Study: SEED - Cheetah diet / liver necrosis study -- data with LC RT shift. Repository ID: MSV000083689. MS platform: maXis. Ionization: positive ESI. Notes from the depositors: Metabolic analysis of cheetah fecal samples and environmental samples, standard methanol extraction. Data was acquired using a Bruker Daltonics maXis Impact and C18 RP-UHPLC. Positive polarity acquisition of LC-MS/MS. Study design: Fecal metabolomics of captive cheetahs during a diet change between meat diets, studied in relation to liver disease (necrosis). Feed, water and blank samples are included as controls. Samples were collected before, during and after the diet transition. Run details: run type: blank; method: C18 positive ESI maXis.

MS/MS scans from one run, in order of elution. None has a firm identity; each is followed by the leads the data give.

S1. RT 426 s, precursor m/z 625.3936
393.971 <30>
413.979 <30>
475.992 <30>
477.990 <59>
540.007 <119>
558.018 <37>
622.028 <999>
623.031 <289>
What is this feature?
Best ion formula, uncertain: C34H57O10+. This spectrum alone may not be enough to confirm it. Some main peaks are unassigned, so the spectrum may be mixed.

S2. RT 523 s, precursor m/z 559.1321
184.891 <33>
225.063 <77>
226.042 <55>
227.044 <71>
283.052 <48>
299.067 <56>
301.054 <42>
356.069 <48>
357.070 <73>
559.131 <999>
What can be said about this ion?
Reads as siloxane background ion. This scan alone may not settle the call. Estimated probability 0.93.

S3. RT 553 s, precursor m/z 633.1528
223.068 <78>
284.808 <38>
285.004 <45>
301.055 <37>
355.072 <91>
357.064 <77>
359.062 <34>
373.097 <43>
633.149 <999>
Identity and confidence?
Reads as siloxane background ion. Estimated probability 0.95.

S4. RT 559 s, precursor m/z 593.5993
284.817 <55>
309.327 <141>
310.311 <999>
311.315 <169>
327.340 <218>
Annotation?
Likely CCCCCCCCCCCCCCCCCC(=O)NCCNC(=O)CCCCCCCCCCCCCCCCC or a close isomer (C38H76N2O2, [M+H]+). Class: Fatty Acyls. Estimated probability 0.75.
Ranked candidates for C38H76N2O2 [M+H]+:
- CCCCCCCCCCCCCCCCCC(=O)NCCNC(=O)CCCCCCCCCCCCCCCCC, p=0.75
- not listed, p=0.25

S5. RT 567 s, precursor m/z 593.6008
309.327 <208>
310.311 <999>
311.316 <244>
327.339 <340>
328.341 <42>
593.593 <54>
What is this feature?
Likely CCCCCCCCCCCCCCCCCC(=O)NCCNC(=O)CCCCCCCCCCCCCCCCC or a close isomer (C38H76N2O2, [M+H]+). Class: Fatty Acyls. Estimated probability 0.75.
Ranked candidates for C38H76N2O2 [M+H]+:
- CCCCCCCCCCCCCCCCCC(=O)NCCNC(=O)CCCCCCCCCCCCCCCCC, p=0.75
- not listed, p=0.25

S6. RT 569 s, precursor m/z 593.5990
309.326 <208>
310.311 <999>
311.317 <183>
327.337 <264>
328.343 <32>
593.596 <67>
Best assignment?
Peaks explained: 327.337 C20H43N2O+, 310.311 C20H40NO+, 309.326 C20H41N2+. Likely CCCCCCCCCCCCCCCCCC(=O)NCCNC(=O)CCCCCCCCCCCCCCCCC or a close isomer (C38H76N2O2, [M+H]+). Class: Fatty Acyls. Estimated probability 0.75.
Ranked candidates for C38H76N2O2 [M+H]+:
- CCCCCCCCCCCCCCCCCC(=O)NCCNC(=O)CCCCCCCCCCCCCCCCC, p=0.75
- not listed, p=0.25

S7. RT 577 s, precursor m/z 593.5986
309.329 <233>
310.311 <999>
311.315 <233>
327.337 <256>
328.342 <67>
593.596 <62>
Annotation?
Likely CCCCCCCCCCCCCCCCCC(=O)NCCNC(=O)CCCCCCCCCCCCCCCCC or a close isomer (C38H76N2O2, [M+H]+). Class: Fatty Acyls. Estimated probability 0.75.
Ranked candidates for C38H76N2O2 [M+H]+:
- CCCCCCCCCCCCCCCCCC(=O)NCCNC(=O)CCCCCCCCCCCCCCCCC, p=0.75
- not listed, p=0.25

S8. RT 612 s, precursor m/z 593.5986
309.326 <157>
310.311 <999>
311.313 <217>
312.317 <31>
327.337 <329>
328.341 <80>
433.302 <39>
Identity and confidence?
Likely CCCCCCCCCCCCCCCCCC(=O)NCCNC(=O)CCCCCCCCCCCCCCCCC or a close isomer (C38H76N2O2, [M+H]+). Class: Fatty Acyls. Estimated probability 0.75.
Ranked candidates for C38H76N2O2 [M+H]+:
- CCCCCCCCCCCCCCCCCC(=O)NCCNC(=O)CCCCCCCCCCCCCCCCC, p=0.75
- not listed, p=0.25

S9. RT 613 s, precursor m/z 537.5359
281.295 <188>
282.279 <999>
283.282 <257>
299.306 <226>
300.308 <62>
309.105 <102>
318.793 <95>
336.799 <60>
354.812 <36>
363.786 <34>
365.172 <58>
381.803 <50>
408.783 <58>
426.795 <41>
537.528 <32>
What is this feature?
[M+H]+ of C34H68N2O2; a weak lead is N-[2-(hexadecanoylamino)ethyl]hexadecanamide, CCCCCCCCCCCCCCCC(=O)NCCNC(=O)CCCCCCCCCCCCCCC or something close to it. Class: Fatty Acyls. Estimated probability 0.65.
Ranked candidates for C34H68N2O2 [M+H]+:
- N-[2-(hexadecanoylamino)ethyl]hexadecanamide, CCCCCCCCCCCCCCCC(=O)NCCNC(=O)CCCCCCCCCCCCCCC, p=0.65
- not listed, p=0.35

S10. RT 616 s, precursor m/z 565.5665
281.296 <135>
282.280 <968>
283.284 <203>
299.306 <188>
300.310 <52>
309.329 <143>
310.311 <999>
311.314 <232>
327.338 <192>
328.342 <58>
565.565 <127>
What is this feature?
Likely N-[2-(hexadecanoylamino)ethyl]octadecanamide, CCCCCCCCCCCCCCCCCC(=O)NCCNC(=O)CCCCCCCCCCCCCCC or a close isomer (C36H72N2O2, [M+H]+). Class: Fatty Acyls. Estimated probability 0.73.
Ranked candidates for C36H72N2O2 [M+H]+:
- N-[2-(hexadecanoylamino)ethyl]octadecanamide, CCCCCCCCCCCCCCCCCC(=O)NCCNC(=O)CCCCCCCCCCCCCCC, p=0.73
- not listed, p=0.27

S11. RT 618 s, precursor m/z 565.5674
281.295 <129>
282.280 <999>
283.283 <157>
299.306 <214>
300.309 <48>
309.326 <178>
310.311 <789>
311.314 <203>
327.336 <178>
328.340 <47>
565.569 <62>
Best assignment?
Likely N-[2-(hexadecanoylamino)ethyl]octadecanamide, CCCCCCCCCCCCCCCCCC(=O)NCCNC(=O)CCCCCCCCCCCCCCC or a close isomer (C36H72N2O2, [M+H]+). Estimated probability 0.73.
Ranked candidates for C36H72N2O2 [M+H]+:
- N-[2-(hexadecanoylamino)ethyl]octadecanamide, CCCCCCCCCCCCCCCCCC(=O)NCCNC(=O)CCCCCCCCCCCCCCC, p=0.73
- not listed, p=0.27

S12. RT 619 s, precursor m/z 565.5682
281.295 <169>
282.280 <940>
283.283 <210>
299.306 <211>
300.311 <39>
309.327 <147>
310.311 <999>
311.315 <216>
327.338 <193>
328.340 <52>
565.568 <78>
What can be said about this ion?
Likely N-[2-(hexadecanoylamino)ethyl]octadecanamide, CCCCCCCCCCCCCCCCCC(=O)NCCNC(=O)CCCCCCCCCCCCCCC or a close isomer (C36H72N2O2, [M+H]+). Estimated probability 0.73.
Ranked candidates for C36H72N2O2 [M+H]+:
- N-[2-(hexadecanoylamino)ethyl]octadecanamide, CCCCCCCCCCCCCCCCCC(=O)NCCNC(=O)CCCCCCCCCCCCCCC, p=0.73
- not listed, p=0.27

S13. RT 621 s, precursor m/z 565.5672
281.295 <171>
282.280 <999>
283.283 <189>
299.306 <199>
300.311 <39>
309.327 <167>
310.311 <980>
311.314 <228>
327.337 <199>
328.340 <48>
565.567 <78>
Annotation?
Likely N-[2-(hexadecanoylamino)ethyl]octadecanamide, CCCCCCCCCCCCCCCCCC(=O)NCCNC(=O)CCCCCCCCCCCCCCC or a close isomer (C36H72N2O2, [M+H]+). Estimated probability 0.73.
Ranked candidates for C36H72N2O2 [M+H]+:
- N-[2-(hexadecanoylamino)ethyl]octadecanamide, CCCCCCCCCCCCCCCCCC(=O)NCCNC(=O)CCCCCCCCCCCCCCC, p=0.73
- not listed, p=0.27

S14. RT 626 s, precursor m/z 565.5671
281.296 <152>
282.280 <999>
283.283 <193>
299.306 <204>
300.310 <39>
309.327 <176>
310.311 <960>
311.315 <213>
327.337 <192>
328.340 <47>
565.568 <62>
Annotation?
Likely N-[2-(hexadecanoylamino)ethyl]octadecanamide, CCCCCCCCCCCCCCCCCC(=O)NCCNC(=O)CCCCCCCCCCCCCCC or a close isomer (C36H72N2O2, [M+H]+). Class: Fatty Acyls. Estimated probability 0.73.
Ranked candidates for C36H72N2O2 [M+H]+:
- N-[2-(hexadecanoylamino)ethyl]octadecanamide, CCCCCCCCCCCCCCCCCC(=O)NCCNC(=O)CCCCCCCCCCCCCCC, p=0.73
- not listed, p=0.27

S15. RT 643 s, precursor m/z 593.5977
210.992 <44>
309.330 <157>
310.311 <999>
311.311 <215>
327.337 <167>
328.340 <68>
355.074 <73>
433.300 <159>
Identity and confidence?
Likely formula C38H76N2O2 ([M+H]+, ion C38H77N2O2+). This scan alone may not settle the call. Estimated probability 0.90.
Ranked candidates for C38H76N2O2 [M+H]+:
- CCCCCCCCCCCCCCCCCC(=O)NCCNC(=O)CCCCCCCCCCCCCCCCC, p=0.39
- N-(2-aminoethyl)-N-octadecanoyloctadecanamide, CCCCCCCCCCCCCCCCCC(=O)N(CCN)C(=O)CCCCCCCCCCCCCCCCC, p=0.11
- not listed, p=0.50

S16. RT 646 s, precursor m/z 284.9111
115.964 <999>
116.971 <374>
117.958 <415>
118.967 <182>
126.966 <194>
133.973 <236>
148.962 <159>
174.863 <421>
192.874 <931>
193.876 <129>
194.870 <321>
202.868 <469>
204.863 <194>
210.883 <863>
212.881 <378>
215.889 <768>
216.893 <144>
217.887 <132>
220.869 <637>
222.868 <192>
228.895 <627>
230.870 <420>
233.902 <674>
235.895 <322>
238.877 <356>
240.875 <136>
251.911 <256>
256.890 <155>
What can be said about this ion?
Reads as inorganic or metal-containing ion. Estimated probability 0.80.

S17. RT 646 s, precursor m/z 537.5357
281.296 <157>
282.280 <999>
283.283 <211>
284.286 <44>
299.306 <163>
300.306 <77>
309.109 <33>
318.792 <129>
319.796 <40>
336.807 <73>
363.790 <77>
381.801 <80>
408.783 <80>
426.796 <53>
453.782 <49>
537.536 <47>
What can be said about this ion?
Fragment formulas: 299.306 C18H39N2O+, 282.280 C18H36NO+, 281.296 C18H37N2+. [M+H]+ of C34H68N2O2; a weak lead is N-[2-(hexadecanoylamino)ethyl]hexadecanamide, CCCCCCCCCCCCCCCC(=O)NCCNC(=O)CCCCCCCCCCCCCCC or something close to it. Class: Fatty Acyls. Estimated probability 0.66.
Ranked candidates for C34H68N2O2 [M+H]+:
- N-[2-(hexadecanoylamino)ethyl]hexadecanamide, CCCCCCCCCCCCCCCC(=O)NCCNC(=O)CCCCCCCCCCCCCCC, p=0.66
- not listed, p=0.34

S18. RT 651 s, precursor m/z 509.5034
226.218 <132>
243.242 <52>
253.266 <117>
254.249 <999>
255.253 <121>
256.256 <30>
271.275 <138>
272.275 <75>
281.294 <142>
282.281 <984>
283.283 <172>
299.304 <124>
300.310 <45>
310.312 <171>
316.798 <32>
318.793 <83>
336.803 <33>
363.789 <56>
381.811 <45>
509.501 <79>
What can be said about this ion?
The ion is C32H65N2O2+. This scan alone may not settle the call.

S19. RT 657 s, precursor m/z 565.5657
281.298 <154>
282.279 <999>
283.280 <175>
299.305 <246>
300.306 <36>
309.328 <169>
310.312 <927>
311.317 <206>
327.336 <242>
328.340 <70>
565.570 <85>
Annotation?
Peaks explained: 327.336 C20H43N2O+, 310.312 C20H40NO+, 309.328 C20H41N2+, 299.305 C18H39N2O+, 282.279 C18H36NO+. Likely N-[2-(hexadecanoylamino)ethyl]octadecanamide, CCCCCCCCCCCCCCCCCC(=O)NCCNC(=O)CCCCCCCCCCCCCCC or a close isomer (C36H72N2O2, [M+H]+). Class: Fatty Acyls. Estimated probability 0.73.
Ranked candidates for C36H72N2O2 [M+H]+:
- N-[2-(hexadecanoylamino)ethyl]octadecanamide, CCCCCCCCCCCCCCCCCC(=O)NCCNC(=O)CCCCCCCCCCCCCCC, p=0.73
- not listed, p=0.27
